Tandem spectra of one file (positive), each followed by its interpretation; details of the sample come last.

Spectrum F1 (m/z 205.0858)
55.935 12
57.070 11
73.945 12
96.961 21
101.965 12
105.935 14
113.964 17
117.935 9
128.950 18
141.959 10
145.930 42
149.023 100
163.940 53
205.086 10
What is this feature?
[M+H-H2O]+ of C12H14O4; best candidate, uncertain: Monobutyl phthalate, CCCCOC(=O)c1ccccc1C(=O)O. Much of the strong signal is not assigned to this ion. Retention time: 3.2 min.

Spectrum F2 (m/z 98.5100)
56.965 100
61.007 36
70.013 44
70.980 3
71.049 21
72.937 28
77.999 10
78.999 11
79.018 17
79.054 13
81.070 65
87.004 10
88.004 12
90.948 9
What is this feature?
No annotation. Retention time: 3.1 min.

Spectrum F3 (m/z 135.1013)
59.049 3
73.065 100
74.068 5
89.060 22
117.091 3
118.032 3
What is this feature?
[M+H]+ of C6H14O3, probably 2-(2-Ethoxyethoxy)ethanol, CCOCCOCCO. Class: Organooxygen compounds. (p = 0.80). Retention time: 3.1 min.
Chance of each structure for C6H14O3 [M+H]+: 2-(2-Ethoxyethoxy)ethanol, CCOCCOCCO: 0.80 | not listed: 0.20
Fragment ions: 89.060 C4H9O2+ | 73.065 C4H9O+ from *CCOCC

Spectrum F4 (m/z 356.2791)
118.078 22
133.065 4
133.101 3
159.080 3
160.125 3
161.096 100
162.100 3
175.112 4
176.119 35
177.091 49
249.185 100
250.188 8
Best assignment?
[M+NH4]+ of C20H34O4; best candidate, uncertain: 1,4-bis(2-tert-butylperoxypropan-2-yl)benzene, CC(C)(C)OOC(C)(C)c1ccc(C(C)(C)OOC(C)(C)C)cc1. (p = 0.57). Retention time: 3.2 min.
Chance of each structure for C20H34O4 [M+NH4]+: 1,4-bis(2-tert-butylperoxypropan-2-yl)benzene, CC(C)(C)OOC(C)(C)c1ccc(C(C)(C)OOC(C)(C)C)cc1: 0.57 | not listed: 0.43
Fragment ions: 177.091 C11H13O2+ | 175.112 C12H15O+ | 161.096 C11H13O+

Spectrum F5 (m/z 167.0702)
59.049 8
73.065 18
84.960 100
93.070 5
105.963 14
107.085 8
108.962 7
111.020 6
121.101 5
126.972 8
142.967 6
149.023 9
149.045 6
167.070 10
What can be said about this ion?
Likely formula C9H10O3 ([M+H]+, ion C9H11O3+). Much of the strong signal is not assigned to this ion. Retention time: 3.2 min.

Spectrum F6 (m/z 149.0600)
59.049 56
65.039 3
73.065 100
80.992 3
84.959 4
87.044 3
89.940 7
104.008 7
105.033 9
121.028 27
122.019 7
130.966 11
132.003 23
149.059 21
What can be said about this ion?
Ion formula C9H9O2+; adduct and structure open. Retention time: 3.2 min.

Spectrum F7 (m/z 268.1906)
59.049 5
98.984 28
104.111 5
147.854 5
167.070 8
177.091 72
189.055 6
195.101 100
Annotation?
Ion formula C15H26NO3+; adduct and structure open. Much of the strong signal is not assigned to this ion. Retention time: 3.0 min.

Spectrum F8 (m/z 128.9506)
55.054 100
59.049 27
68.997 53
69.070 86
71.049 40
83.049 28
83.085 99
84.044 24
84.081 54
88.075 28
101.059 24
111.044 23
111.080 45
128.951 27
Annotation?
Unknown. Retention time: 3.0 min.

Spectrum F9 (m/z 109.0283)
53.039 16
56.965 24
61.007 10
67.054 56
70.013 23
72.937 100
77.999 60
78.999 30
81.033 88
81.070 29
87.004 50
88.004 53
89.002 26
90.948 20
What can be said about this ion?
Ion formula C6H5O2+; adduct and structure open. Much of the strong signal is not assigned to this ion. Retention time: 3.0 min.

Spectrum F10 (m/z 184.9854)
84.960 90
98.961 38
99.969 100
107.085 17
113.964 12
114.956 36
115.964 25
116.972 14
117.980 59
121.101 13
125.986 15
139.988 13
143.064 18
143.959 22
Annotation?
Reads as inorganic or metal-containing ion. (p = 0.80). Retention time: 3.0 min.

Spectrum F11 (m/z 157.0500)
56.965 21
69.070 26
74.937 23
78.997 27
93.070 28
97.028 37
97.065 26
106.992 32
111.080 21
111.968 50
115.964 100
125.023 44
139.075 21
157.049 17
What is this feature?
Tentative composition C7H9O4+. A better scan would help confirm this. Much of the strong signal is not assigned to this ion. Retention time: 3.1 min.

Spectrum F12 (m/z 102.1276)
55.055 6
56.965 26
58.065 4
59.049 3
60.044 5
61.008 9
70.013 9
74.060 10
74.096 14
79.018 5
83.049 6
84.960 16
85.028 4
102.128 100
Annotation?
Ion formula C6H16N+; adduct and structure open. Retention time: 3.0 min.

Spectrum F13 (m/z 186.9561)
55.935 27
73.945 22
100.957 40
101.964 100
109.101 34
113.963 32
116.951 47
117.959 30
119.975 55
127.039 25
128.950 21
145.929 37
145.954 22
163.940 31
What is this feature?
Reads as inorganic or metal-containing ion. (p = 0.80). Retention time: 3.2 min.

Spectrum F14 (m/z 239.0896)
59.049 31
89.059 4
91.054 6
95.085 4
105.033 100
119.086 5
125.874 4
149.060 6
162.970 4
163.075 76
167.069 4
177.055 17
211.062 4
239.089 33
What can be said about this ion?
[M+Na]+ of C10H16O5; best candidate, uncertain: Lactone G (AA-DEG), O=C1CCCCC(=O)OCCOCCO1. This ion alone may not settle the call. (p = 0.58). Retention time: 3.2 min.
Fragment ions: 239.089 precursor | 163.075 C10H11O2+ | 149.060 C9H9O2+ | 119.086 C9H11+ | 105.033 C7H5O+ | 95.085 C7H11+ | 91.054 C7H7+ | 89.059 C4H9O2+ | 59.049 C3H7O+

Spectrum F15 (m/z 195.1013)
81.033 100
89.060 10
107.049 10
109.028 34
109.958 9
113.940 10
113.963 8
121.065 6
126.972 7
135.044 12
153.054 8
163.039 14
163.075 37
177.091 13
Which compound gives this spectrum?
Likely formula C11H14O3 ([M+H]+, ion C11H15O3+). (p = 0.80). Retention time: 3.2 min.
Fragment ions: 177.091 C11H13O2+ | 163.075 C10H11O2+ | 153.054 C8H9O3+ | 135.044 C8H7O2+ | 121.065 C8H9O+ | 109.028 C6H5O2+ | 107.049 C7H7O+ | 81.033 C5H5O+

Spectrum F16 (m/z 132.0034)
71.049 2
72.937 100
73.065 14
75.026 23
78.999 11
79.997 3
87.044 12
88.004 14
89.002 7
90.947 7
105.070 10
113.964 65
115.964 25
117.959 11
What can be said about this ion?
Unknown. Retention time: 3.1 min.

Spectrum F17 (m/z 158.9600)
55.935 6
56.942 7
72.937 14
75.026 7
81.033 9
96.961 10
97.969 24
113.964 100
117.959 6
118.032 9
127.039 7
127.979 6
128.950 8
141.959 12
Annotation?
Reads as inorganic or metal-containing ion. (p = 0.80). Retention time: 3.1 min.

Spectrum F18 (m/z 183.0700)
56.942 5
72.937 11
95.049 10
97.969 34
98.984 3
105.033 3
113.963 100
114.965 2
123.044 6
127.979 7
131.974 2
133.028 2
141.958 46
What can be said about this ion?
Reads as iron adduct ion (FeC8H17N+). (p = 0.60). Retention time: 3.0 min.

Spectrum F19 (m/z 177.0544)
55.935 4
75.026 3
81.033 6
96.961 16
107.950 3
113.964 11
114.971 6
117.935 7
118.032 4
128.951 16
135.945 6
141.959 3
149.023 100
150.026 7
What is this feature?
[M+H-H2O]+ of C10H10O4; best candidate, uncertain: Monoethyl phthalate, CCOC(=O)c1ccccc1C(=O)O. (p = 0.52). Retention time: 3.0 min.
Chance of each structure for C10H10O4 [M+H-H2O]+: Monoethyl phthalate, CCOC(=O)c1ccccc1C(=O)O: 0.52 | not listed: 0.48
Fragment ions: 149.023 C8H5O3+ | 81.033 C5H5O+

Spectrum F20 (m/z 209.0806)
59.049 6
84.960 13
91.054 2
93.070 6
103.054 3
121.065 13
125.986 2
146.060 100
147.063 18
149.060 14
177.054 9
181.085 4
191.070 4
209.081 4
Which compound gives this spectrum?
Likely formula C11H12O4 ([M+H]+, ion C11H13O4+). Much of the strong signal is not assigned to this ion. Retention time: 3.1 min.

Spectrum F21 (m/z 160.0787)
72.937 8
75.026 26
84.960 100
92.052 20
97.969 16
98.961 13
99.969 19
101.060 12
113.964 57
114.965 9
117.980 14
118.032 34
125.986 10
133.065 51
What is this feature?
Mass differences fit C3H6 to 118.032. Retention time: 3.2 min.

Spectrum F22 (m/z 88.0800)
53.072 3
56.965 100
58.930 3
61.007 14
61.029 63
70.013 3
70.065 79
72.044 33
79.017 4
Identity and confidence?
No annotation. Retention time: 3.2 min.

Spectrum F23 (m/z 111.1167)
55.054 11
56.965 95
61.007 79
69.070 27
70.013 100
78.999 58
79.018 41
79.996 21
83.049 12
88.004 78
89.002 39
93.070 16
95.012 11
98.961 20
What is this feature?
Tentative composition C8H15+. Possibly formed in the source. Much of the strong signal is not assigned to this ion. Retention time: 3.1 min.

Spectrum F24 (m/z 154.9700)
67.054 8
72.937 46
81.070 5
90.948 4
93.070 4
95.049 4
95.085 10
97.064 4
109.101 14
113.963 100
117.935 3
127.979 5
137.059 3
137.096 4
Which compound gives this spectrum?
Reads as inorganic or metal-containing ion. (p = 0.80). Retention time: 3.1 min.

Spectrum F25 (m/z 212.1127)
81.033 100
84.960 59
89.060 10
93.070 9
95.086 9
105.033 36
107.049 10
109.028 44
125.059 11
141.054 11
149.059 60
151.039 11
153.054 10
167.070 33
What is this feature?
[M+NH4]+ of C7H14O6; probably Quebrachitol, COC1C(O)C(O)C(O)C(O)C1O or a near isomer. (p = 0.71). Retention time: 3.2 min.
Chance of each structure for C7H14O6 [M+NH4]+: Quebrachitol, COC1C(O)C(O)C(O)C(O)C1O: 0.21 | 5-(hydroperoxymethyl)cyclohexane-1,2,3,5-tetrol, OOCC1(O)CC(O)C(O)C(O)C1: 0.06 | not listed: 0.73
Fragment ions: 141.054 C7H9O3+ | 109.028 C6H5O2+ | 105.033 C7H5O+ | 89.060 C4H9O2+ | 81.033 C5H5O+

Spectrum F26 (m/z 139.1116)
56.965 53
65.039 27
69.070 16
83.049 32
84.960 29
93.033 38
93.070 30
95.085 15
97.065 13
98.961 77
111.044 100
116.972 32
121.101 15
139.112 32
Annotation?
Ion formula C9H15O+; adduct and structure open. Much of the strong signal is not assigned to this ion. Retention time: 3.1 min.

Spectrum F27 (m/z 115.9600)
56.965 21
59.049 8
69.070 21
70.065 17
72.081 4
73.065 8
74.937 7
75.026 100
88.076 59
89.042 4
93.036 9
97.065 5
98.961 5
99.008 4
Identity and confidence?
No annotation. Retention time: 3.2 min.

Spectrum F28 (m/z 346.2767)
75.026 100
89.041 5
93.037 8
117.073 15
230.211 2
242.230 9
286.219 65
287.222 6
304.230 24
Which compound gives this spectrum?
Tentative formulas, best first: C19H40NO2S+ (score 0.35, explains 71%). Mass differences fit C3H6 to 304.230. Retention time: 3.1 min.

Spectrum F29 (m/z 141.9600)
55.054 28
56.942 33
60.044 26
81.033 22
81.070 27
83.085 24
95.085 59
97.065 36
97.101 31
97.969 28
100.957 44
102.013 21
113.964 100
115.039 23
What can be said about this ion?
Unassigned. Retention time: 3.0 min.

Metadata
Listed for the study as a whole: Bacteria, Fungi
MS platform: Q Exactive Plus
Sample metadata: material: wood shavings extract; extract: 50% methanol soak; method: reverse phase LC-MS/MS, Q Exactive Plus
Project: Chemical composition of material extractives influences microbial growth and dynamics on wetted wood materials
